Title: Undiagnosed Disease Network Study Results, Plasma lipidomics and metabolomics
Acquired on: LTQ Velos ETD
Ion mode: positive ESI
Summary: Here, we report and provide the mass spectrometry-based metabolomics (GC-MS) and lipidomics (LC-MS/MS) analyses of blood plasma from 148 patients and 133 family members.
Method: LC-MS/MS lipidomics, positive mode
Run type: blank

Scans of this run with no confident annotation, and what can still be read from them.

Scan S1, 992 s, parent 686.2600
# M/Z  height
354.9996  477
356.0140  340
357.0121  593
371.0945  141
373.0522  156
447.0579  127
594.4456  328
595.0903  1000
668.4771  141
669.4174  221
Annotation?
Likely siloxane background ion. A better scan would help confirm this.

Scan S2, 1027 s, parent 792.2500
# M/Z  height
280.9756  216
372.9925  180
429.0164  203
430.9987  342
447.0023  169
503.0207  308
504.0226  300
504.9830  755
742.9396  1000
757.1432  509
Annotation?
Likely siloxane background ion. A better scan would help confirm this.

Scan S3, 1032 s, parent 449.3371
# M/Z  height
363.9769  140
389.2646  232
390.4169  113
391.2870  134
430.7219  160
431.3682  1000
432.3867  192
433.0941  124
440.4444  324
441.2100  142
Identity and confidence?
Ion formula probably C26H45N2O4+. A better scan would help confirm this. Much of the strong signal is not assigned to this ion.

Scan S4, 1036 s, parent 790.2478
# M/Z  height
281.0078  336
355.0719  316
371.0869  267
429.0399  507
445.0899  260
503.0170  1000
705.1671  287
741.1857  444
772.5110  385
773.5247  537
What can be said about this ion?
Likely siloxane background ion. A better scan would help confirm this.

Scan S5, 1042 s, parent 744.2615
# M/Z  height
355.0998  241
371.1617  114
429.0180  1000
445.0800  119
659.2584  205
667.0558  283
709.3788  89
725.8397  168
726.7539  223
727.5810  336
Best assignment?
Likely siloxane background ion. A better scan would help confirm this.

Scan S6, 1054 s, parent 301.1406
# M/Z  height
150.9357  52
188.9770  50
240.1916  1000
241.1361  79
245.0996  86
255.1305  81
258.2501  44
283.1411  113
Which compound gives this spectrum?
The ion is C16H22NaO4+. This ion alone may not settle the call. Much of the strong signal is not assigned to this ion.

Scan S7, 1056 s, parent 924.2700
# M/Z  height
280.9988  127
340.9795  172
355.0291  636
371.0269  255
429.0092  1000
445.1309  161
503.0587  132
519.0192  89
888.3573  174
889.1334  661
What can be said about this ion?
Likely siloxane background ion. A better scan would help confirm this.

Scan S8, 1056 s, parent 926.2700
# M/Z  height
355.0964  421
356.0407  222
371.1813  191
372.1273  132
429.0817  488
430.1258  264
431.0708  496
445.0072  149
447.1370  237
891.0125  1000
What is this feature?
Likely siloxane background ion. A better scan would help confirm this.

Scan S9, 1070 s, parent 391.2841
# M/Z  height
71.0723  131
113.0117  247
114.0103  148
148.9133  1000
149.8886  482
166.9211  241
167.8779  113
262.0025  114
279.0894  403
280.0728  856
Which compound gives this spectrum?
Ion formula probably C24H39O4+. A better scan would help confirm this. Much of the strong signal is not assigned to this ion.

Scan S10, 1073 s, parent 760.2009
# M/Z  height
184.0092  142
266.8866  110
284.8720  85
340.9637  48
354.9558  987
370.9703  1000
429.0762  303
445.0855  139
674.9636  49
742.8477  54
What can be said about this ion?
Likely siloxane background ion. A better scan would help confirm this.

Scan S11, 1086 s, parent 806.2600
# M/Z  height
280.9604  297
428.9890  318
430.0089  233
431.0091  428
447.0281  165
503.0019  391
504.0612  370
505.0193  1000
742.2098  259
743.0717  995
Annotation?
Likely siloxane background ion. A better scan would help confirm this.

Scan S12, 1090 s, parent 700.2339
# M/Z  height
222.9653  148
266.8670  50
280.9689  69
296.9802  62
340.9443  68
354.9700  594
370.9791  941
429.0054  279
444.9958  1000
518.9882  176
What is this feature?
Likely siloxane background ion. A better scan would help confirm this.

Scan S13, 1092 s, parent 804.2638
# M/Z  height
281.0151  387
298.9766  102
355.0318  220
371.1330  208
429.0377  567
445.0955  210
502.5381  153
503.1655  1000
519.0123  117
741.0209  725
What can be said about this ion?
Likely siloxane background ion. A better scan would help confirm this.

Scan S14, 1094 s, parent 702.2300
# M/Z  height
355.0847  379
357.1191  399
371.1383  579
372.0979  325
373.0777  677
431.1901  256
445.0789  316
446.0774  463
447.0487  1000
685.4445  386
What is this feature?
Likely siloxane background ion. A better scan would help confirm this.

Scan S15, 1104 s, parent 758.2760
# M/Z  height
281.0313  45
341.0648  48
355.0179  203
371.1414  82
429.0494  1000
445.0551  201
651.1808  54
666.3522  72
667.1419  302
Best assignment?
Likely siloxane background ion. A better scan would help confirm this.
